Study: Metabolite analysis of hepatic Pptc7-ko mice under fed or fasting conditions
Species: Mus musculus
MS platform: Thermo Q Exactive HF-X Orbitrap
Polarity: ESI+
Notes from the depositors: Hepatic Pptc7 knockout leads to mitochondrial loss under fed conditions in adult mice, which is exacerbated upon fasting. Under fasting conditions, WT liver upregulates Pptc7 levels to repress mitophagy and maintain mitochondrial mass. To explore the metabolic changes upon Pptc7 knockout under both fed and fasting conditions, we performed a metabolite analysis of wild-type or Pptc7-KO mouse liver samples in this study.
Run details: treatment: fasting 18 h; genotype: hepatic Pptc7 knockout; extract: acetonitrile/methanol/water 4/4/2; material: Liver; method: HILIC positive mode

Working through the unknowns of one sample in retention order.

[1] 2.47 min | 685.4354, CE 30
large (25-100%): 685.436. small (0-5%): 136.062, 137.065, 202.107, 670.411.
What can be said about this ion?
Ion formula C42H63NaO4P+; adduct and structure open. Another ion of the same compound would help confirm this.

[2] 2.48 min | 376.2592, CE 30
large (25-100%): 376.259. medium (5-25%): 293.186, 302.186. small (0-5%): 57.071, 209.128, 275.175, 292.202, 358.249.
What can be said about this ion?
[M+H]+ of C21H33N3O3, probably CC(C)(C)C(=O)Nc1cc(NC(=O)C(C)(C)C)cc(NC(=O)C(C)(C)C)c1. Likely class: Benzene and substituted derivatives. (p = 0.76).
Chance of each structure for C21H33N3O3 [M+H]+: CC(C)(C)C(=O)Nc1cc(NC(=O)C(C)(C)C)cc(NC(=O)C(C)(C)C)c1 76% | other 24%
Peak assignments: 57.071 C4H9+ | 209.128 C11H17N2O2+ | 302.186 C17H24N3O2+ loss of C4H10O | 376.259 C21H34N3O3+ (precursor)

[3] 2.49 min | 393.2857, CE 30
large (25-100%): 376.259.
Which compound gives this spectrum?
Tentative composition C21H37N4O3+. (p = 0.63).
Chance of each structure for C21H33N3O3 [M+NH4]+: CC(C)(C)C(=O)Nc1cc(NC(=O)C(C)(C)C)cc(NC(=O)C(C)(C)C)c1 45% | other 55%
Peak assignments: 376.259 C21H34N3O3+ loss of NH3

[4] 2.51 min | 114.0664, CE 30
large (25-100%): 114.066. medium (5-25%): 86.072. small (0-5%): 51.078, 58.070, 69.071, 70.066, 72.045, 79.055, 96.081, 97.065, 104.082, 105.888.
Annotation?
Tentatively Creatinine, CN1CC(=O)NC1=N or a related isomer (C4H7N3O, [M+H]+). (p = 0.53).
Chance of each structure: Creatinine, CN1CC(=O)NC1=N as [M+H]+ 26% | Creatine, CN(CC(=O)O)C(=N)N as [M+H-H2O]+ 7% | other 67%
Peak assignments: 72.045 C3H6NO+ loss of CH2N2 | 86.072 C3H8N3+ loss of CO | 114.066 C4H8N3O+ (precursor)

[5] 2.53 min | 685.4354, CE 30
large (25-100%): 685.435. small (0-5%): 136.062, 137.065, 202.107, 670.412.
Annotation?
Ion formula C42H63NaO4P+; adduct and structure open. Another ion of the same compound would help confirm this.

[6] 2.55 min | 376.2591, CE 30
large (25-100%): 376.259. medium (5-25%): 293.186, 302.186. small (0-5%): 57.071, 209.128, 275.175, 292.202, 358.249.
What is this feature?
[M+H]+ of C21H33N3O3, probably CC(C)(C)C(=O)Nc1cc(NC(=O)C(C)(C)C)cc(NC(=O)C(C)(C)C)c1. (p = 0.76).
Chance of each structure for C21H33N3O3 [M+H]+: CC(C)(C)C(=O)Nc1cc(NC(=O)C(C)(C)C)cc(NC(=O)C(C)(C)C)c1 76% | other 24%
Peak assignments: 57.071 C4H9+ | 209.128 C11H17N2O2+ | 293.186 C16H25N2O3+ loss of C5H9N | 302.186 C17H24N3O2+ loss of C4H10O | 358.249 C21H32N3O2+ loss of H2O | 376.259 C21H34N3O3+ (precursor)

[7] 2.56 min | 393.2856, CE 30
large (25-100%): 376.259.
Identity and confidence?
Tentative composition C21H37N4O3+. (p = 0.68).
Chance of each structure for C21H33N3O3 [M+NH4]+: CC(C)(C)C(=O)Nc1cc(NC(=O)C(C)(C)C)cc(NC(=O)C(C)(C)C)c1 50% | other 50%
Peak assignments: 376.259 C21H34N3O3+ loss of NH3

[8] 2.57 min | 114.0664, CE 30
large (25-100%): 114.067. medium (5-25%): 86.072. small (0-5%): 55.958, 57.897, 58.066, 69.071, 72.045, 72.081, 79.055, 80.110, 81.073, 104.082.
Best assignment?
Tentatively Creatinine, CN1CC(=O)NC1=N or a related isomer (C4H7N3O, [M+H]+). Likely class: Carboxylic acids and derivatives. (p = 0.52).
Chance of each structure: Creatinine, CN1CC(=O)NC1=N as [M+H]+ 26% | Creatine, CN(CC(=O)O)C(=N)N as [M+H-H2O]+ 7% | other 67%
Peak assignments: 58.066 C3H8N+ loss of CN2O | 72.045 C3H6NO+ loss of CH2N2 | 86.072 C3H8N3+ loss of CO | 114.067 C4H8N3O+ (precursor)

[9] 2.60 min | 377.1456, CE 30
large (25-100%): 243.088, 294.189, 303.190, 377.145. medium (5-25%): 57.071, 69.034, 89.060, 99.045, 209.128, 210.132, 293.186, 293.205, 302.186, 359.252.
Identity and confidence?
Tentative composition C17H21N4O6+. This spectrum alone may not be enough to confirm it. The spectrum may be mixed.

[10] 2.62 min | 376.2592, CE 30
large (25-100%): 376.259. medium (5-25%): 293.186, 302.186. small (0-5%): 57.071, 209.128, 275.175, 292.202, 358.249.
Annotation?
[M+H]+ of C21H33N3O3, probably CC(C)(C)C(=O)Nc1cc(NC(=O)C(C)(C)C)cc(NC(=O)C(C)(C)C)c1. Likely class: Benzene and substituted derivatives. (p = 0.76).
Chance of each structure for C21H33N3O3 [M+H]+: CC(C)(C)C(=O)Nc1cc(NC(=O)C(C)(C)C)cc(NC(=O)C(C)(C)C)c1 76% | other 24%
Peak assignments: 57.071 C4H9+ | 209.128 C11H17N2O2+ | 275.175 C16H23N2O2+ | 292.202 C16H26N3O2+ loss of C5H8O | 293.186 C16H25N2O3+ loss of C5H9N | 302.186 C17H24N3O2+ loss of C4H10O | 358.249 C21H32N3O2+ loss of H2O | 376.259 C21H34N3O3+ (precursor)

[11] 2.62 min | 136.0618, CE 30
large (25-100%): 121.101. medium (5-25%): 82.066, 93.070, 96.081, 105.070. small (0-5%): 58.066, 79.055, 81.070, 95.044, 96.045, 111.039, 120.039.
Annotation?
Ion formula C5H6N5+; adduct and structure open. May be an in-source fragment. Much of the strong signal is not assigned to this ion.

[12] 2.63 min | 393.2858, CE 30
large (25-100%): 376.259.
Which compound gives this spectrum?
Tentative composition C21H37N4O3+. (p = 0.63).
Chance of each structure for C21H33N3O3 [M+NH4]+: CC(C)(C)C(=O)Nc1cc(NC(=O)C(C)(C)C)cc(NC(=O)C(C)(C)C)c1 45% | other 55%
Peak assignments: 376.259 C21H34N3O3+ loss of NH3

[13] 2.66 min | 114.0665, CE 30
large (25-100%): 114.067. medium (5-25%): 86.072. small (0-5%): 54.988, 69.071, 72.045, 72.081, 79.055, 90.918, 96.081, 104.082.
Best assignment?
Tentatively Creatinine, CN1CC(=O)NC1=N or a related isomer (C4H7N3O, [M+H]+). Likely class: Carboxylic acids and derivatives. (p = 0.53).
Chance of each structure: Creatinine, CN1CC(=O)NC1=N as [M+H]+ 27% | Creatine, CN(CC(=O)O)C(=N)N as [M+H-H2O]+ 7% | other 66%
Peak assignments: 72.045 C3H6NO+ loss of CH2N2 | 86.072 C3H8N3+ loss of CO | 114.067 C4H8N3O+ (precursor)

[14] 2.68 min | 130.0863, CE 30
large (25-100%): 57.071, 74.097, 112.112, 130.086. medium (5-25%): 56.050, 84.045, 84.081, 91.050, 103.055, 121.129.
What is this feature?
Ion C6H12NO2+, likely [M+H]+ of C6H11NO2; structure open. (p = 0.90) The spectrum may be mixed.
Chance of each structure for C6H11NO2 [M+H]+: Pipecolic acid, O=C(O)C1CCCCN1 20% | cycloleucine, NC1(C(=O)O)CCCC1 4% | 2-imino-3-methylpentanoic acid, CCC(C)C(=N)C(=O)O 4% | N-(2-methylpropyl)-2-oxoacetamide, CC(C)CNC(=O)C=O 3% | other 69%
Peak assignments: 56.050 C3H6N+ loss of C3H6O2 | 57.071 C4H9+ loss of C2H3NO2 | 74.097 C4H12N+ loss of C2O2 | 84.045 C4H6NO+ loss of C2H6O | 84.081 C5H10N+ loss of CH2O2 | 130.086 C6H12NO2+ (precursor)

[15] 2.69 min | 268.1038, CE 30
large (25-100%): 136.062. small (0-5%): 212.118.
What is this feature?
Ion formula C10H14N5O4+; adduct and structure open. A better scan would help confirm this. (p = 0.95).
Chance of each structure for C10H13N5O4 [M+H]+: 2-(hydroxymethyl)-5-(2-imino-1H-purin-9-yl)oxolane-3,4-diol, N=c1nc2c(c[nH]1)ncn2C1OC(CO)C(O)C1O 10% | Adenosine, Nc1ncnc2c1ncn2C1OC(CO)C(O)C1O 8% | 2-(6-aminopurin-9-yl)-5-methoxyoxolane-3,4-diol, COC1OC(n2cnc3c(N)ncnc32)C(O)C1O 4% | 2-(hydroxymethyl)-5-(6-imino-7H-purin-1-yl)oxolane-3,4-diol, N=c1c2[nH]cnc2ncn1C1OC(CO)C(O)C1O 3% | 2-(hydroxymethyl)-5-(6-imino-7H-purin-3-yl)oxolane-3,4-diol, N=c1ncn(C2OC(CO)C(O)C2O)c2nc[nH]c12 3% | other 72%
Peak assignments: 136.062 C5H6N5+

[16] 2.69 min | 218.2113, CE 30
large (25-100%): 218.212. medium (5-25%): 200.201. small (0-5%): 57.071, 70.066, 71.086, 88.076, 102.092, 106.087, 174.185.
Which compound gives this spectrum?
Tentatively 2-[2-hydroxyethyl(octyl)amino]ethanol, CCCCCCCCN(CCO)CCO (C12H27NO2, [M+H]+). Likely class: Organonitrogen compounds. (p = 0.59).
Chance of each structure: 2-[2-hydroxyethyl(octyl)amino]ethanol, CCCCCCCCN(CCO)CCO as [M+H]+ 59% | Dodecanoic acid, CCCCCCCCCCCC(=O)O as [M+NH4]+ 7% | other 34%
Peak assignments: 57.071 C4H9+ | 70.066 C4H8N+ | 71.086 C5H11+ | 88.076 C4H10NO+ | 102.092 C5H12NO+ | 106.087 C4H12NO2+ | 174.185 C10H24NO+ loss of C2H4O | 200.201 C12H26NO+ loss of H2O | 218.212 C12H28NO2+ (precursor)

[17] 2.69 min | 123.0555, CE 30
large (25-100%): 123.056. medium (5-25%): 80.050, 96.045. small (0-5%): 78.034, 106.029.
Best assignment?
[M+H]+ of C6H6N2O; probably Nicotinamide, NC(=O)c1cccnc1 or a near isomer. Likely class: Pyridines and derivatives. (p = 0.73).
Chance of each structure for C6H6N2O [M+H]+: Nicotinamide, NC(=O)c1cccnc1 45% | other 55%
Peak assignments: 78.034 C5H4N+ loss of CH3NO | 80.050 C5H6N+ loss of HNCO | 96.045 C5H6NO+ loss of HCN | 106.029 C6H4NO+ loss of NH3 | 123.056 C6H7N2O+ (precursor)

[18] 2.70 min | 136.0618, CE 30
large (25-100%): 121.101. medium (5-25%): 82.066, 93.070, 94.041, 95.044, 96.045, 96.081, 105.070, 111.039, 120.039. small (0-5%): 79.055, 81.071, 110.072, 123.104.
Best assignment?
Ion formula C5H6N5+; adduct and structure open. A better scan would help confirm this. Much of the strong signal is not assigned to this ion.

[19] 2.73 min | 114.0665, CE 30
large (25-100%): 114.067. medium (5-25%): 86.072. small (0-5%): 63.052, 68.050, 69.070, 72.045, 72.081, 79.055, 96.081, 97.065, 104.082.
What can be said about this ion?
Tentatively Creatinine, CN1CC(=O)NC1=N or a related isomer (C4H7N3O, [M+H]+). Likely class: Carboxylic acids and derivatives. (p = 0.53).
Chance of each structure: Creatinine, CN1CC(=O)NC1=N as [M+H]+ 27% | Creatine, CN(CC(=O)O)C(=N)N as [M+H-H2O]+ 7% | other 66%
Peak assignments: 72.045 C3H6NO+ loss of CH2N2 | 86.072 C3H8N3+ loss of CO | 114.067 C4H8N3O+ (precursor)

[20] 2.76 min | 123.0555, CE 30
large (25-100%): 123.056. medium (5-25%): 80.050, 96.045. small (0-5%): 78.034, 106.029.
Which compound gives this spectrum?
[M+H]+ of C6H6N2O; probably Nicotinamide, NC(=O)c1cccnc1 or a near isomer. Likely class: Pyridines and derivatives. (p = 0.73).
Chance of each structure for C6H6N2O [M+H]+: Nicotinamide, NC(=O)c1cccnc1 45% | other 55%
Peak assignments: 78.034 C5H4N+ loss of CH3NO | 80.050 C5H6N+ loss of HNCO | 96.045 C5H6NO+ loss of HCN | 106.029 C6H4NO+ loss of NH3 | 123.056 C6H7N2O+ (precursor)

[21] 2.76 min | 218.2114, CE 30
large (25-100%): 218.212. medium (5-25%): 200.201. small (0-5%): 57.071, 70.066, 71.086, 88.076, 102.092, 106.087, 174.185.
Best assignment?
Tentatively 2-[2-hydroxyethyl(octyl)amino]ethanol, CCCCCCCCN(CCO)CCO (C12H27NO2, [M+H]+). (p = 0.59).
Chance of each structure: 2-[2-hydroxyethyl(octyl)amino]ethanol, CCCCCCCCN(CCO)CCO as [M+H]+ 59% | Dodecanoic acid, CCCCCCCCCCCC(=O)O as [M+NH4]+ 7% | other 34%
Peak assignments: 57.071 C4H9+ | 70.066 C4H8N+ | 71.086 C5H11+ | 88.076 C4H10NO+ | 102.092 C5H12NO+ | 106.087 C4H12NO2+ | 174.185 C10H24NO+ loss of C2H4O | 200.201 C12H26NO+ loss of H2O | 218.212 C12H28NO2+ (precursor)

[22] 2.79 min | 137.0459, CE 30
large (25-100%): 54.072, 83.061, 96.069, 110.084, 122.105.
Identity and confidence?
Tentative composition C5H5N4O+. A better scan would help confirm this. Much of the strong signal is not assigned to this ion.

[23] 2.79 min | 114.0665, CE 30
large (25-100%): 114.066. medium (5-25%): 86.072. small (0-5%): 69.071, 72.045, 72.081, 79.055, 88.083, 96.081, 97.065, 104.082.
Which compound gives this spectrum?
Tentatively Creatinine, CN1CC(=O)NC1=N or a related isomer (C4H7N3O, [M+H]+). Likely class: Carboxylic acids and derivatives. (p = 0.53).
Chance of each structure: Creatinine, CN1CC(=O)NC1=N as [M+H]+ 27% | Creatine, CN(CC(=O)O)C(=N)N as [M+H-H2O]+ 7% | other 66%
Peak assignments: 72.045 C3H6NO+ loss of CH2N2 | 86.072 C3H8N3+ loss of CO | 114.066 C4H8N3O+ (precursor)

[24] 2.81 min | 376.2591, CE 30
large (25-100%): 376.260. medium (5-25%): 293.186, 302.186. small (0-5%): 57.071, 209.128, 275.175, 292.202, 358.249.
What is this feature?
[M+H]+ of C21H33N3O3, probably CC(C)(C)C(=O)Nc1cc(NC(=O)C(C)(C)C)cc(NC(=O)C(C)(C)C)c1. Likely class: Benzene and substituted derivatives. (p = 0.76).
Chance of each structure for C21H33N3O3 [M+H]+: CC(C)(C)C(=O)Nc1cc(NC(=O)C(C)(C)C)cc(NC(=O)C(C)(C)C)c1 76% | other 24%
Peak assignments: 57.071 C4H9+ | 209.128 C11H17N2O2+ | 275.175 C16H23N2O2+ | 292.202 C16H26N3O2+ loss of C5H8O | 293.186 C16H25N2O3+ loss of C5H9N | 302.186 C17H24N3O2+ loss of C4H10O | 358.249 C21H32N3O2+ loss of H2O | 376.260 C21H34N3O3+ (precursor)

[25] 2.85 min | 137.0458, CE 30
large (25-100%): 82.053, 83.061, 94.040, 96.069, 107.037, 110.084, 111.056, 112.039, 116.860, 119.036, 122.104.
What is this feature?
Ion C5H5N4O+, likely [M+H]+ of C5H4N4O; structure open. Much of the strong signal is not assigned to this ion.

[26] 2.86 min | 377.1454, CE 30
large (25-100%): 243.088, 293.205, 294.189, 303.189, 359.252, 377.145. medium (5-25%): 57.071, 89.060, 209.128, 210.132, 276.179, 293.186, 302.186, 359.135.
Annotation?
Tentative composition C17H21N4O6+. This spectrum alone may not be enough to confirm it. The spectrum may be mixed.

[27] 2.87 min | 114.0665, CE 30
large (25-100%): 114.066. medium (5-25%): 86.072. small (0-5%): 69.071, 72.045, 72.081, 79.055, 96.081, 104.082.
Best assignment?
Tentatively Creatinine, CN1CC(=O)NC1=N or a related isomer (C4H7N3O, [M+H]+). (p = 0.54).
Chance of each structure: Creatinine, CN1CC(=O)NC1=N as [M+H]+ 27% | Creatine, CN(CC(=O)O)C(=N)N as [M+H-H2O]+ 7% | other 66%
Peak assignments: 72.045 C3H6NO+ loss of CH2N2 | 86.072 C3H8N3+ loss of CO | 114.066 C4H8N3O+ (precursor)

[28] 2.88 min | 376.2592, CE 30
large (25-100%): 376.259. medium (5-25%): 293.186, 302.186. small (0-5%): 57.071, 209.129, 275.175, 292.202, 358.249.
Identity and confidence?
[M+H]+ of C21H33N3O3, probably CC(C)(C)C(=O)Nc1cc(NC(=O)C(C)(C)C)cc(NC(=O)C(C)(C)C)c1. Likely class: Benzene and substituted derivatives. (p = 0.76).
Chance of each structure for C21H33N3O3 [M+H]+: CC(C)(C)C(=O)Nc1cc(NC(=O)C(C)(C)C)cc(NC(=O)C(C)(C)C)c1 76% | other 24%
Peak assignments: 57.071 C4H9+ | 209.129 C11H17N2O2+ | 275.175 C16H23N2O2+ | 292.202 C16H26N3O2+ loss of C5H8O | 293.186 C16H25N2O3+ loss of C5H9N | 302.186 C17H24N3O2+ loss of C4H10O | 358.249 C21H32N3O2+ loss of H2O | 376.259 C21H34N3O3+ (precursor)

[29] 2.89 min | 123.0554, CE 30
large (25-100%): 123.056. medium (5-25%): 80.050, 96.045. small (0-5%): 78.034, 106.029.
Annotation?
[M+H]+ of C6H6N2O; probably Nicotinamide, NC(=O)c1cccnc1 or a near isomer. Likely class: Pyridines and derivatives. (p = 0.72).
Chance of each structure for C6H6N2O [M+H]+: Nicotinamide, NC(=O)c1cccnc1 45% | other 55%
Peak assignments: 78.034 C5H4N+ loss of CH3NO | 80.050 C5H6N+ loss of HNCO | 96.045 C5H6NO+ loss of HCN | 106.029 C6H4NO+ loss of NH3 | 123.056 C6H7N2O+ (precursor)
